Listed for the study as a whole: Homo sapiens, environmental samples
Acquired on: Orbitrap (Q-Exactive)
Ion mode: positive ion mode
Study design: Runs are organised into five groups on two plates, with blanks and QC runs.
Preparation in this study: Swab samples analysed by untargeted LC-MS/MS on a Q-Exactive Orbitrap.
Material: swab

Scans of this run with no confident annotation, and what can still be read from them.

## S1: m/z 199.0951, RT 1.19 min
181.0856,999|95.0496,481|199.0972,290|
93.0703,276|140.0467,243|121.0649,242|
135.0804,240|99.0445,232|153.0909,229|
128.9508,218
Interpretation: Likely formula C10H14O4 ([M+H]+, ion C10H15O4+).
Annotated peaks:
- 93.0703 C7H9+
- 95.0496 C6H7O+
- 99.0445 C5H7O2+
- 121.0649 C8H9O+ (C2H6O3 lost)
- 135.0804 C9H11O+ (CH2O2 + H2O lost)
- 140.0467 C7H8O3+•
- 153.0909 C9H13O2+ (CH2O2 lost)
- 181.0856 C10H13O3+ (H2O lost)
- 199.0972 C10H15O4+ precursor

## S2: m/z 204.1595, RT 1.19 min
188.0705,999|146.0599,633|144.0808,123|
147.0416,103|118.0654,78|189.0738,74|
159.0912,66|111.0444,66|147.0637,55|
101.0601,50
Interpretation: Ion formula probably C10H22NO3+. This scan alone may not settle the call. Much of the strong signal is not assigned to this ion.

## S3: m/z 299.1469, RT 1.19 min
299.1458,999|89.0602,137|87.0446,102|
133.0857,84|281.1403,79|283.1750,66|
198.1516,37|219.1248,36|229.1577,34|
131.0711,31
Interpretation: By mass alone: 131.0711 C6H11O3+, 89.0602 C4H9O2+, 87.0446 C4H7O2+. No formula scored well. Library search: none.

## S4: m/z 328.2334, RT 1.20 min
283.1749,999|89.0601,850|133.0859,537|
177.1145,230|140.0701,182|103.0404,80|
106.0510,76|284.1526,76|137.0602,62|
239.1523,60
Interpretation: Ion formula probably C14H34NO7+.
Annotated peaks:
- 89.0601 C4H9O2+
- 133.0859 C6H13O3+
- 137.0602 C8H9O2+
- 177.1145 C11H15NO+•
- 283.1749 C12H27O7+ (C2H7N lost)

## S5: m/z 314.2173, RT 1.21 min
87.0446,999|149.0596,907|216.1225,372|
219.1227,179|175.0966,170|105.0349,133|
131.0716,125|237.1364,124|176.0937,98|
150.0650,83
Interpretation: Ion formula probably C13H32NO7+. This ion alone may not settle the call.
Annotated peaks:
- 87.0446 C4H7O2+
- 149.0596 C9H9O2+
- 216.1225 C10H18NO4+ (C3H14O3 lost)
- 219.1227 C10H19O5+ (C3H13NO2 lost)

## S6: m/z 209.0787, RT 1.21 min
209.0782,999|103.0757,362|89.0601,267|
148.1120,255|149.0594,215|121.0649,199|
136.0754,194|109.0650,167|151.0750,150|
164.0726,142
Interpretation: By mass alone: 109.0650 C7H9O+, 103.0757 C5H11O2+, 89.0601 C4H9O2+. No formula scored well. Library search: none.

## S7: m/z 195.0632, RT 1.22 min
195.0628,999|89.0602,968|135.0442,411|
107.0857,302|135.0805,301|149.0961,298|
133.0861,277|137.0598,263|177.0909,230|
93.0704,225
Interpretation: By mass alone: 93.0704 C7H9+, 89.0602 C4H9O2+. No formula scored well. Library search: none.

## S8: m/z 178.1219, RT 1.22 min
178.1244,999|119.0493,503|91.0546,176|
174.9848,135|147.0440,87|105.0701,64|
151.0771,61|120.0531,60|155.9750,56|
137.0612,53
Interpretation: Mass differences fit C3H9N to 119.0493. By mass alone: 105.0701 C8H9+, 91.0546 C7H7+. Tentative formulas, best first: C11H16NO+ (26% of fragment height). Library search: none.

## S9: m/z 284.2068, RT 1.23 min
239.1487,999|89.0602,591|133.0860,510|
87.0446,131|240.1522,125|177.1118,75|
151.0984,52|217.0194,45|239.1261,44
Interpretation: [M+NH4]+ of C12H26O6; best candidate, uncertain: 3,6,9,12,15-Pentaoxaheptadecan-1-ol, CCOCCOCCOCCOCCOCCO.
Possible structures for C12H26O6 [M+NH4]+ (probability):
- 3,6,9,12,15-Pentaoxaheptadecan-1-ol, CCOCCOCCOCCOCCOCCO, p=0.54
- something else, p=0.46
Annotated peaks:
- 87.0446 C4H7O2+
- 89.0602 C4H9O2+
- 133.0860 C6H13O3+
- 239.1487 C10H23O6+ (C2H7N lost)

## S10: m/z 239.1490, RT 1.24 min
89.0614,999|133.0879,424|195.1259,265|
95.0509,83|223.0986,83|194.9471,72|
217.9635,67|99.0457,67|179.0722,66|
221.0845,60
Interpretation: Composition C10H23O6+; not identified further. This scan alone may not settle the call. Much of the strong signal is not assigned to this ion.

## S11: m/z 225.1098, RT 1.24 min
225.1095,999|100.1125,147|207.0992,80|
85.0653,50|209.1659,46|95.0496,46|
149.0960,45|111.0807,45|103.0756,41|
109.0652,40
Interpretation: Ion formula probably C10H18NaO4+.

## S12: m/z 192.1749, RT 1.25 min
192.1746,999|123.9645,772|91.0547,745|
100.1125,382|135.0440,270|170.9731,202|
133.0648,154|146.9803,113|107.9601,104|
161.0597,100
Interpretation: Ion formula probably C13H22N+. This spectrum alone may not be enough to confirm it.

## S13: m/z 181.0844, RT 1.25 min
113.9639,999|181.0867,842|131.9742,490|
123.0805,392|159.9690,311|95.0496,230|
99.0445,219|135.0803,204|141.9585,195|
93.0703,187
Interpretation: Ion formula probably C10H13O3+.

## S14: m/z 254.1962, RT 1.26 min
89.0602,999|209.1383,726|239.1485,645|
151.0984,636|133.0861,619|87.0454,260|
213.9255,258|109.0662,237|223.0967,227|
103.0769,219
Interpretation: Likely formula C11H24O5 ([M+NH4]+, ion C11H28NO5+).

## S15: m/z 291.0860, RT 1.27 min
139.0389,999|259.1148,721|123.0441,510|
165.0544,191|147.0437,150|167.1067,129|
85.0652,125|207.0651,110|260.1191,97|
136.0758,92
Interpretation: Likely epicatechin, Oc1cc(O)c2c(c1)OC(c1ccc(O)c(O)c1)C(O)C2 (C15H14O6, [M+H]+).
Possible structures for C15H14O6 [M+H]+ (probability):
- epicatechin, Oc1cc(O)c2c(c1)OC(c1ccc(O)c(O)c1)C(O)C2, p=0.80
- Oc1cc(O)c(CC2OC2c2ccc(O)c(O)c2)c(O)c1, p=0.03
- something else, p=0.17
Annotated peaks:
- 85.0652 C5H9O+
- 123.0441 C7H7O2+
- 139.0389 C7H7O3+
- 147.0437 C9H7O2+
- 165.0544 C9H9O3+
- 207.0651 C11H11O4+ (C4H4O2 lost)

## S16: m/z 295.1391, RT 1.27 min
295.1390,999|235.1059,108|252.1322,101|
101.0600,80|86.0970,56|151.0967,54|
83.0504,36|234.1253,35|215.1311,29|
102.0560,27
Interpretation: By mass alone: 101.0600 C5H9O2+, 86.0970 C5H12N+. No formula scored well. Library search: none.

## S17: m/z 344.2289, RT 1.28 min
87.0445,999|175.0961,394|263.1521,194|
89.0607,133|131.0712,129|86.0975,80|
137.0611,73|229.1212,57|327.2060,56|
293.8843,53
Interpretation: Likely heptaethylene glycol, OCCOCCOCCOCCOCCOCCOCCO (C14H30O8, [M+NH4]+). This scan alone may not settle the call.
Possible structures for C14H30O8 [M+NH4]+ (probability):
- heptaethylene glycol, OCCOCCOCCOCCOCCOCCOCCO, p=0.71
- something else, p=0.29
Annotated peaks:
- 87.0445 C4H7O2+
- 89.0607 C4H9O2+ (piece *CCOCCO)
- 131.0712 C6H11O3+
- 175.0961 C8H15O4+

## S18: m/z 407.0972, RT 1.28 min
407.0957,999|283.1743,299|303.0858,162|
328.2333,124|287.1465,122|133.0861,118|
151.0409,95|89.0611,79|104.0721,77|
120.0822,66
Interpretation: By mass alone: 133.0861 C6H13O3+. No formula scored well. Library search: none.

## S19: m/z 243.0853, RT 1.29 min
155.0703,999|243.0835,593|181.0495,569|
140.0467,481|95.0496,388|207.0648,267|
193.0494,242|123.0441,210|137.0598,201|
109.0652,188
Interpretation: Mass differences fit 2 H2O to 207.0648. By mass alone: 109.0652 C7H9O+, 95.0496 C6H7O+. No formula scored well. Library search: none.

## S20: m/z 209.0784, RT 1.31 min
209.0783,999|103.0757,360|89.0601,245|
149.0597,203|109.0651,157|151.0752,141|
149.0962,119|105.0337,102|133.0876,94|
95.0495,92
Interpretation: By mass alone: 109.0651 C7H9O+, 103.0757 C5H11O2+, 95.0495 C6H7O+, 89.0601 C4H9O2+. No formula scored well. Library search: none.

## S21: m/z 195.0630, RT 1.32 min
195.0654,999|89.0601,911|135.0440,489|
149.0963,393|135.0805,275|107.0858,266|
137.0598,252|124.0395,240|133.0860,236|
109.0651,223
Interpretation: By mass alone: 124.0395 C6H6NO2+, 109.0651 C7H9O+, 89.0601 C4H9O2+. No formula scored well. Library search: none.

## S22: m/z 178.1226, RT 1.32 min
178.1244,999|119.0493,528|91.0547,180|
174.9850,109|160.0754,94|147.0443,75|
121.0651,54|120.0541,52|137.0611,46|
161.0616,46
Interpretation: Mass differences fit C3H9N to 119.0493. By mass alone: 121.0651 C8H9O+, 91.0547 C7H7+. No formula scored well. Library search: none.

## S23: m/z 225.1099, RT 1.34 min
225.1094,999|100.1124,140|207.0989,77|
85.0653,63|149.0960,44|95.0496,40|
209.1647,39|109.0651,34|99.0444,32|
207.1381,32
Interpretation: Ion formula probably C10H18NaO4+.
Annotated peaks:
- 85.0653 C5H9O+
- 95.0496 C6H7O+
- 99.0444 C5H7O2+
- 109.0651 C7H9O+
- 149.0960 C10H13O+ (H5NaO3 lost)
- 207.0989 C10H16NaO3+ (H2O lost)
- 225.1094 C10H18NaO4+ precursor

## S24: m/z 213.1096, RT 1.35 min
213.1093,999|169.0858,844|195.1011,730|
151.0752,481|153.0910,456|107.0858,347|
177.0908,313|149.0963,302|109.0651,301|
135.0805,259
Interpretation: Ion formula probably C9H18NaO4+. This spectrum alone may not be enough to confirm it.

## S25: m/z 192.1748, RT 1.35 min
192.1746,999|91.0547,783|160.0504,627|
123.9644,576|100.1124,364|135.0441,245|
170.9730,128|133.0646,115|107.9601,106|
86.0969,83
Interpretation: Ion formula probably C13H22N+. This spectrum alone may not be enough to confirm it.

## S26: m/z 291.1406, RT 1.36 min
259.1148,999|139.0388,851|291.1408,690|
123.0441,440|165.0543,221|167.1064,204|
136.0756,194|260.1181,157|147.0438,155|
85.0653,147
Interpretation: Ion formula probably C11H24NaO7+. This ion alone may not settle the call.
Annotated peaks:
- 85.0653 C5H9O+
- 123.0441 C7H7O2+
- 139.0388 C7H7O3+
- 167.1064 C10H15O2+
- 259.1148 C10H20NaO6+ (CH4O lost)
- 291.1408 C11H24NaO7+ precursor

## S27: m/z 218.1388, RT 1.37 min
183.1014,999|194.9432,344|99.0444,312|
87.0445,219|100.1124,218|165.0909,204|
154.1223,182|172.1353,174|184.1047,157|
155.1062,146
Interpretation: Composition C10H20NO4+; not identified further. This scan alone may not settle the call.
Annotated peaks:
- 87.0445 C4H7O2+
- 99.0444 C5H7O2+
- 154.1223 C9H16NO+ (CH2O2 + H2O lost)
- 155.1062 C9H15O2+ (CH5NO2 lost)
- 165.0909 C10H13O2+ (2 H2O + NH3 lost)
- 183.1014 C10H15O3+ (H2O + NH3 lost)

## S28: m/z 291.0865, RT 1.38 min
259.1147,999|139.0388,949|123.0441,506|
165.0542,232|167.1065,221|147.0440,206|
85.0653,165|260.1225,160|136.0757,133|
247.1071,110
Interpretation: Likely epicatechin, Oc1cc(O)c2c(c1)OC(c1ccc(O)c(O)c1)C(O)C2 (C15H14O6, [M+H]+).
Possible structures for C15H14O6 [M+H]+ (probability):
- epicatechin, Oc1cc(O)c2c(c1)OC(c1ccc(O)c(O)c1)C(O)C2, p=0.79
- Oc1cc(O)c(CC2OC2c2ccc(O)c(O)c2)c(O)c1, p=0.03
- something else, p=0.18
Annotated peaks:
- 85.0653 C5H9O+
- 123.0441 C7H7O2+
- 139.0388 C7H7O3+
- 147.0440 C9H7O2+
- 165.0542 C9H9O3+

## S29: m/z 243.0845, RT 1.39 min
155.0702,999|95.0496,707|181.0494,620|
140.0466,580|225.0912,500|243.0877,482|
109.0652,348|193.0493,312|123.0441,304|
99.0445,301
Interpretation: By mass alone: 123.0441 C7H7O2+, 99.0445 C5H7O2+. No formula scored well. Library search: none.

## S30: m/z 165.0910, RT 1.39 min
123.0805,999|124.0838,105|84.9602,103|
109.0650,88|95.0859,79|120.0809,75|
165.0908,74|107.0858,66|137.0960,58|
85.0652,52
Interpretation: Likely formula C10H12O2 ([M+H]+, ion C10H13O2+).
Annotated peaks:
- 85.0652 C5H9O+ (C5H4O lost)
- 95.0859 C7H11+ (C3H2O2 lost)
- 107.0858 C8H11+ (C2H2O2 lost)
- 109.0650 C7H9O+ (C3H4O lost)
- 137.0960 C9H13O+ (CO lost)
- 165.0908 C10H13O2+ precursor

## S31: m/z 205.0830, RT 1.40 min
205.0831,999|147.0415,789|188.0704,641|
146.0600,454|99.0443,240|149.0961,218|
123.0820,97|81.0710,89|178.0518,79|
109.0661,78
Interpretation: Ion formula probably C10H14NaO3+.

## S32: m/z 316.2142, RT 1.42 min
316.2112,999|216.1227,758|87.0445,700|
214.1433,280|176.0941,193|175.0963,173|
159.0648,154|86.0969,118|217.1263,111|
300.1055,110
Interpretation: By mass alone: 87.0445 C4H7O2+, 86.0969 C5H12N+. No formula scored well. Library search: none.

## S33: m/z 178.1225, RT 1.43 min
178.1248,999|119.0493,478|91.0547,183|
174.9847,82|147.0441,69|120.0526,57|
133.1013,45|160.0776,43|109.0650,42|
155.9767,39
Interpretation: Mass differences fit C3H9N to 119.0493. By mass alone: 133.1013 C10H13+, 109.0650 C7H9O+, 91.0547 C7H7+. Tentative formulas, best first: C11H16NO+ (33% of fragment height). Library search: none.

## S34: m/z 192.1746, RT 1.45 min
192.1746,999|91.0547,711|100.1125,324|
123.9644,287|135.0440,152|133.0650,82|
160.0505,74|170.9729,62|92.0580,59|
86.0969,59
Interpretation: [M]+ of C13H22N; best candidate, uncertain: Benzyl-triethylammonium, CC[N+](CC)(CC)Cc1ccccc1. This spectrum alone may not be enough to confirm it.
Possible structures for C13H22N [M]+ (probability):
- Benzyl-triethylammonium, CC[N+](CC)(CC)Cc1ccccc1, p=0.50
- something else, p=0.50
Annotated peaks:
- 86.0969 C5H12N+
- 91.0547 C7H7+
- 100.1125 C6H14N+ (C7H8 lost)
- 192.1746 C13H22N+ precursor
